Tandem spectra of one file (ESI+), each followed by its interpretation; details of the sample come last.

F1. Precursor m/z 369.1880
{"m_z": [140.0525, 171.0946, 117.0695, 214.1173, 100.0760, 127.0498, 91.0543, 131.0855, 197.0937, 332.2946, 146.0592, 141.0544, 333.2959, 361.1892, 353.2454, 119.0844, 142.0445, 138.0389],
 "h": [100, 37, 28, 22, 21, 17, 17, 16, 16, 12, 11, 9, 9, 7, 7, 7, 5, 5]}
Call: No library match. No formula scored well. By mass alone: 131.0855 C10H11+, 127.0498 C5H7N2O2+, 117.0695 C9H9+, 100.0760 C5H10NO+, 91.0543 C7H7+. Possible markers: 91.0543 (benzyl or tropylium). Elutes at 302 s.

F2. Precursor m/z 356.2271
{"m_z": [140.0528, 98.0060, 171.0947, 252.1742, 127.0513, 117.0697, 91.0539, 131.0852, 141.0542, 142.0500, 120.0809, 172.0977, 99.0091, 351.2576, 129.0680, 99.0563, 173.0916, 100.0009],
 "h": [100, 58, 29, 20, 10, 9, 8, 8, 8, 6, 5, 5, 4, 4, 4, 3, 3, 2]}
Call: Ion formula probably C19H34NO3S+. A better scan would help confirm this. Elutes at 304 s.
Peaks: 91.0539 = C7H7+; 98.0060 = C4H4NS+; 117.0697 = C9H9+; 120.0809 = C8H10N+; 131.0852 = C10H11+; 140.0528 = C7H10NS+; 142.0500 = C6H8NO3+; 252.1742 = C18H22N+

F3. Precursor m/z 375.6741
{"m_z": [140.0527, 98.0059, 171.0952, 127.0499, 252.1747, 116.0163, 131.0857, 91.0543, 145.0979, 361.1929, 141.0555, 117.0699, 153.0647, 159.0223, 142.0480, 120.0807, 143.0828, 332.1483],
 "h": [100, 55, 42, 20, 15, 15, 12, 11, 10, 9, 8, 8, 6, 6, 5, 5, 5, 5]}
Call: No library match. No formula scored well. By mass alone: 131.0857 C10H11+, 127.0499 C5H7N2O2+, 120.0807 C8H10N+, 117.0699 C9H9+, 91.0543 C7H7+. Elutes at 304 s.

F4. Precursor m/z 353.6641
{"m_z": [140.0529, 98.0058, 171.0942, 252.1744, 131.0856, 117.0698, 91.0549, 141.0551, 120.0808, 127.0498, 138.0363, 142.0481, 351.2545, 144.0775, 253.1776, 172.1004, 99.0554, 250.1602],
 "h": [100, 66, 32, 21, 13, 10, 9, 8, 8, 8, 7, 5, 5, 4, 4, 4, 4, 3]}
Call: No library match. No formula scored well. By mass alone: 131.0856 C10H11+, 127.0498 C5H7N2O2+, 120.0808 C8H10N+, 117.0698 C9H9+. Elutes at 306 s.

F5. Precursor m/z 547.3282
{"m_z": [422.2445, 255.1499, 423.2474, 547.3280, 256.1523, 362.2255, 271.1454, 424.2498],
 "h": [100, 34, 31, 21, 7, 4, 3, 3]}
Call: Likely formula C32H42N4O4 ([M+H]+, ion C32H43N4O4+). Likely class: Tetrapyrroles and derivatives. Elutes at 306 s.
Peaks: 255.1499 = C16H19N2O+; 422.2445 = C25H32N3O3+; 547.3280 = C32H43N4O4+ (precursor)

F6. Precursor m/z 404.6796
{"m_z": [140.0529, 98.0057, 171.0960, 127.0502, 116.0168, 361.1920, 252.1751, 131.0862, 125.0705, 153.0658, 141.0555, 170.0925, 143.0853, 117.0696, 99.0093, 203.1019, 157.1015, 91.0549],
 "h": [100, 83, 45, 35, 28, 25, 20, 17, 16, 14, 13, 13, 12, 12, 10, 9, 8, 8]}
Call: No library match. No formula scored well. By mass alone: 170.0925 C7H12N3O2+, 157.1015 C12H13+, 153.0658 C7H9N2O2+, 143.0853 C11H11+, 127.0502 C5H7N2O2+, 125.0705 C6H9N2O+, 117.0696 C9H9+. Elutes at 309 s.

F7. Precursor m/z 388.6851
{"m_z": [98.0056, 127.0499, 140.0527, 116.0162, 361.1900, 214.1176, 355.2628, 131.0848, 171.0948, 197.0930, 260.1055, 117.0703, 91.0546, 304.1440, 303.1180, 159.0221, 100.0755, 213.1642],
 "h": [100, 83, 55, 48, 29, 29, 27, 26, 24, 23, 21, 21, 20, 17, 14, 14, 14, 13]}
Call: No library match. No formula scored well. By mass alone: 127.0499 C5H7N2O2+, 117.0703 C9H9+, 100.0755 C5H10NO+, 91.0546 C7H7+. Possible markers: 91.0546 (benzyl or tropylium). Elutes at 311 s.

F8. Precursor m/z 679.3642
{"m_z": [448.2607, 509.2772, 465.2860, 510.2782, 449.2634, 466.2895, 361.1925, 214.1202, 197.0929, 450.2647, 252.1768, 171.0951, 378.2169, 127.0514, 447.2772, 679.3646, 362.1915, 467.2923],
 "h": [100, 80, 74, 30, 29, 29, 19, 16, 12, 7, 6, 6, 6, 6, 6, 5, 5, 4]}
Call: [M+H]+ of C36H50N6O5S; a weak lead is CC(C)c1nc(CN(C)C(=O)NC(CCN2CCOCC2)C(=O)NC(CCC(Cc2ccccc2)NC(=O)O)Cc2ccccc2)cs1 or something close to it. Likely class: Carboxylic acids and derivatives. Elutes at 312 s.
Candidates for C36H50N6O5S [M+H]+, with the chance of each: CC(C)c1nc(CN(C)C(=O)NC(CCN2CCOCC2)C(=O)NC(CCC(Cc2ccccc2)NC(=O)O)Cc2ccccc2)cs1, p=39%; not listed, p=61%
Peaks: 171.0951 = C8H15N2S+; 197.0929 = C9H13N2O3+; 509.2772 = C28H37N4O5+; 679.3646 = C36H51N6O5S+ (precursor)

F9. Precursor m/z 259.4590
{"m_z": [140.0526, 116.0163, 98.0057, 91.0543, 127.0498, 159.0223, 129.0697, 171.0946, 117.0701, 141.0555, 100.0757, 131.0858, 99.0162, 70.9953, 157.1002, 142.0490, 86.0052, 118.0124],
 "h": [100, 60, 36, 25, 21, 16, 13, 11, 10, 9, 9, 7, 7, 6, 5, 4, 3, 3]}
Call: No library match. No formula scored well. Elutes at 314 s.

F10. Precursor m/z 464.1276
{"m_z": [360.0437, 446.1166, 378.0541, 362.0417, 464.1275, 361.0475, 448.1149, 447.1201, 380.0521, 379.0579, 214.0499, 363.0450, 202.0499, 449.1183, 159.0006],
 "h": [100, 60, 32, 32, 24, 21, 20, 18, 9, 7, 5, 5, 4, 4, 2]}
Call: [M+H]+ of C23H23ClFNO6; a weak lead is COc1cc2c(cc1C(O)c1cccc(Cl)c1F)c(=O)c(C(=O)O)cn2C(CO)C(C)C or something close to it. Likely class: Quinolines and derivatives. Elutes at 323 s.
Candidates for C23H23ClFNO6 [M+H]+, with the chance of each: COc1cc2c(cc1C(O)c1cccc(Cl)c1F)c(=O)c(C(=O)O)cn2C(CO)C(C)C, p=30%; COc1cc2c(cc1Cc1ccc(O)c(Cl)c1F)c(=O)c(C(=O)O)cn2C(CO)C(C)C, p=22%; COc1cc2c(cc1Cc1cccc(Cl)c1F)c(O)c(C(=O)O)c(=O)n2C(CO)C(C)C, p=4%; not listed, p=44%
Peaks: 214.0499 = C12H8NO3+; 360.0437 = C18H12ClFNO4+; 362.0417 = C17H13ClNO6+; 378.0541 = C18H14ClFNO5+; 446.1166 = C23H22ClFNO5+; 464.1275 = C23H24ClFNO6+ (precursor)

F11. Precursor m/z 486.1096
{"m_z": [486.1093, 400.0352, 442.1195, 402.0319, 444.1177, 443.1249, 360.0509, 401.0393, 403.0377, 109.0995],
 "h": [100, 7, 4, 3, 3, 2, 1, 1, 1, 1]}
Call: Likely formula C23H23ClFNO6 ([M+Na]+, ion C23H23ClFNNaO6+). This ion alone may not settle the call. Elutes at 323 s.
Peaks: 400.0352 = C18H13ClFNNaO5+; 442.1195 = C22H23ClFNNaO4+; 486.1093 = C23H23ClFNNaO6+ (precursor)

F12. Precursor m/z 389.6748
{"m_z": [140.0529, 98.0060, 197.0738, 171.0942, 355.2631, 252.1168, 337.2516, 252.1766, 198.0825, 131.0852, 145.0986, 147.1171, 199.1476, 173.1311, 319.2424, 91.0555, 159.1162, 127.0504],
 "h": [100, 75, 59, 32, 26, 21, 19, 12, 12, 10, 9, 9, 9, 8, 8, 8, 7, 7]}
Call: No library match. No formula scored well. By mass alone: 147.1171 C11H15+, 131.0852 C10H11+, 127.0504 C5H7N2O2+. Elutes at 331 s.

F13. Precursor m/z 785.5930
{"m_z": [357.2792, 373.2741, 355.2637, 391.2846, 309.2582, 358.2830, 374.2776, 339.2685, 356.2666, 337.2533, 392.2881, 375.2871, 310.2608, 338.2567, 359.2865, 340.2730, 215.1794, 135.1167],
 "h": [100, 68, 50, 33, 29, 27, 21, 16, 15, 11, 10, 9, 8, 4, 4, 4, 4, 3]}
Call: Ion formula probably C48H81O8+. Elutes at 335 s.
Peaks: 309.2582 = C23H33+; 337.2533 = C24H33O+; 339.2685 = C24H35O+; 355.2637 = C24H35O2+; 357.2792 = C24H37O2+; 373.2741 = C24H37O3+; 391.2846 = C24H39O4+

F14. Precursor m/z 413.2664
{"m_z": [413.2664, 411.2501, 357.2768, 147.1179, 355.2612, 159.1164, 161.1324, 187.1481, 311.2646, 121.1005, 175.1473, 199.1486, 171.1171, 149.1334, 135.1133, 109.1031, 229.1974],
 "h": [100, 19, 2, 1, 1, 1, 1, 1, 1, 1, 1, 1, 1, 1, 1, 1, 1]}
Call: Composition C24H38NaO4+; not identified further. A better scan would help confirm this. Elutes at 338 s.

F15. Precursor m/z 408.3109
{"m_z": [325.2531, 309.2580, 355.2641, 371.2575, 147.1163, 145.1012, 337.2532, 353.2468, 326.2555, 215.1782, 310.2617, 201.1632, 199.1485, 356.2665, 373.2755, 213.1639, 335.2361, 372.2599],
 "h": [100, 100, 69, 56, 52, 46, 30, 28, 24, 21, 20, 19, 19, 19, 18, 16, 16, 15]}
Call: Likely 12-Ketolithocholic acid, CC(CCC(=O)O)C1CCC2C3CCC4CC(O)CCC4(C)C3CC(=O)C12C or a close isomer (C24H38O4, [M+NH4]+). Elutes at 338 s.
Candidates for C24H38O4 [M+NH4]+, with the chance of each: 12-Ketolithocholic acid, CC(CCC(=O)O)C1CCC2C3CCC4CC(O)CCC4(C)C3CC(=O)C12C, p=40%; 7alpha-hydroxy-3-oxo-5beta-cholan-24-oate, CC(CCC(=O)O)C1CCC2C3C(O)CC4CC(=O)CCC4(C)C3CCC12C, p=8%; 7beta-Hydroxy-12-oxo-5beta-cholan-24-oic Acid, CC(CCC(=O)O)C1CCC2C3C(O)CC4CCCCC4(C)C3CC(=O)C12C, p=5%; CC(CCC(=O)O)C1CCC2C3CC(=O)C4CC(O)CCC4(C)C3CCC12C, p=3%; not listed, p=44%
Peaks: 145.1012 = C11H13+; 147.1163 = C11H15+; 199.1485 = C15H19+; 201.1632 = C15H21+; 213.1639 = C16H21+; 309.2580 = C23H33+; 325.2531 = C23H33O+; 337.2532 = C24H33O+; 355.2641 = C24H35O2+

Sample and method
Organism: Homo sapiens
MS platform: maXis
Study design: Fecal samples from people with HIV who use opioids and methamphetamine were profiled by untargeted metabolomics. Each sample was run with and without a buffer, alongside blanks and standard mixes. The design mainly compares the two preparations.
Preparation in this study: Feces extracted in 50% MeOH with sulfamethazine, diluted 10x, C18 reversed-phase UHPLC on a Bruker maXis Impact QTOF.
Run details: material: feces; method: C18 RP-UHPLC, Bruker maXis Impact; treatment: with buffer; clinical group: HIV infection with opioid and methamphetamine addiction; extract: 50% methanol
Project: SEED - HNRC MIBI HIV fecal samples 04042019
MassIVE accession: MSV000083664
